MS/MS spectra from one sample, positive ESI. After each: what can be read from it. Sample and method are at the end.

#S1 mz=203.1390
major (> 15 %)	61.0401, 98.0600 [C5H8NO+ (loss of C4H11NO2)], 140.0705 [C7H10NO2+ (loss of C2H9NO)], 158.0811 [C7H12NO3+ (loss of C2H7N)]
minor (≤ 15 %)	100.0756 [C5H10NO+ (loss of C4H9NO2)], 126.0548 [C6H8NO2+ (loss of C3H11NO)], 129.1384 [C7H17N2+ (loss of C2H2O3)], 132.9690, 141.0739, 144.0658 [C6H10NO3+ (loss of C3H9N)], 159.0842, 163.0018, 168.0654, 186.1123 [C9H16NO3+ (loss of NH3)]
-> C9H19N2O3+; most likely C9H15NO3 as [M+NH4]+. No structure assigned. Elutes at 0.5 min.

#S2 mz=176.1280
major (> 15 %)	58.0656 [C3H8N+ (loss of C5H10O3)], 98.0599 [C5H8NO+ (loss of C3H10O2)], 112.0757 [C6H10NO+ (loss of C2H8O2)], 116.0706 [C5H10NO2+ (loss of C3H8O)], 158.1176 [C8H16NO2+ (loss of H2O)], 160.0757
minor (≤ 15 %)	59.0608, 61.0401, 62.0606 [C2H8NO+ (loss of C6H10O2)], 85.0761, 86.0603 [C4H8NO+ (loss of C4H10O2)], 100.0757 [C5H10NO+ (loss of C3H8O2)], 118.0860 [C5H12NO2+ (loss of C3H6O)], 176.1283 [C8H18NO3+ precursor]
-> C8H18NO3+; most likely C8H17NO3 as [M+H]+. No structure assigned. Elutes at 0.5 min.
Ranked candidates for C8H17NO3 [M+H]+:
- Desosamine, CC(O)CC(C(O)C=O)N(C)C (39%)
- something else (61%)

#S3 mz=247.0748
major (> 15 %)	61.0400, 71.0496 [C4H7O+ (loss of C5H8N2O3S)], 84.9598, 122.0269 [C3H8NO2S+ (loss of C6H7NO2)], 141.0477 [C6H9N2S+ (loss of C3H6O4)], 144.9917, 159.0585 [C6H11N2OS+ (loss of C3H4O3)], 163.0025, 183.1132 [C9H15N2O2+ (loss of O2S)], 186.0183, 188.0374 [C7H10NO3S+ (loss of C2H5NO)], 201.0687 [C8H13N2O2S+ (loss of CH2O2)], 205.0641 [C7H13N2O3S+ (loss of C2H2O)]
minor (≤ 15 %)	84.0444 [C4H6NO+ (loss of C5H9NO3S)]
-> C9H15N2O4S+; most likely C9H14N2O4S as [M+H]+. No structure assigned. Elutes at 0.5 min.

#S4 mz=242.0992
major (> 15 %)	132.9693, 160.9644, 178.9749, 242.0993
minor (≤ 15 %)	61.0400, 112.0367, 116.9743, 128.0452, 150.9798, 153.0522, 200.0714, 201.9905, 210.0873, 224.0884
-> The ion is C9H17NNaO5+. A better scan would help confirm this. Much of the strong signal is not assigned to this ion. Elutes at 0.5 min.

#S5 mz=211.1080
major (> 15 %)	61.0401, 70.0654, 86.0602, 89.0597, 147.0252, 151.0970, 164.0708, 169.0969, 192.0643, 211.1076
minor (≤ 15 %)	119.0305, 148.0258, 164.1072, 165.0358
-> Ion formula probably C10H15N2O3+. The call may need more than this one scan. Elutes at 0.5 min.

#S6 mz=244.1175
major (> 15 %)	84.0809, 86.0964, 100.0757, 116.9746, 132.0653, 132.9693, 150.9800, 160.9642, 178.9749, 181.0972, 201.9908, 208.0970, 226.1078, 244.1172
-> The ion is C11H18NO5+. This ion alone may not settle the call. Much of the strong signal is not assigned to this ion. Elutes at 0.5 min.

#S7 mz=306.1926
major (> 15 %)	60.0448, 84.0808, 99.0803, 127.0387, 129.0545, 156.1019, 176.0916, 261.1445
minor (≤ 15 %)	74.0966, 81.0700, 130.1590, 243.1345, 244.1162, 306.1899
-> Small ions: 156.1019 C8H14NO2+, 130.1590 C8H20N+, 129.0545 C6H9O3+, 99.0803 C6H11O+, 84.0808 C5H10N+, 81.0700 C6H9+, 74.0966 C4H12N+, 60.0448 C2H6NO+. No formula scored well. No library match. Elutes at 0.5 min.

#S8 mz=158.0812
major (> 15 %)	70.0655 [C4H8N+ (loss of C3H4O3)], 98.0601 [C5H8NO+ (loss of C2H4O2)], 140.0706 [C7H10NO2+ (loss of H2O)], 158.0812 [C7H12NO3+ precursor]
minor (≤ 15 %)	99.0633, 112.0757 [C6H10NO+ (loss of CH2O2)], 116.0706 [C5H10NO2+ (loss of C2H2O)], 141.0744
-> The ion is C7H12NO3+. A better scan would help confirm this. Elutes at 0.5 min.

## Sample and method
Sample origin: Rattus norvegicus
Instrument: Q Exactive
Preparation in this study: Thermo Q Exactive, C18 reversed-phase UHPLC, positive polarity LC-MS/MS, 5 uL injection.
This injection: material: urine; method: C18 RP-UHPLC, Q Exactive, positive mode
MassIVE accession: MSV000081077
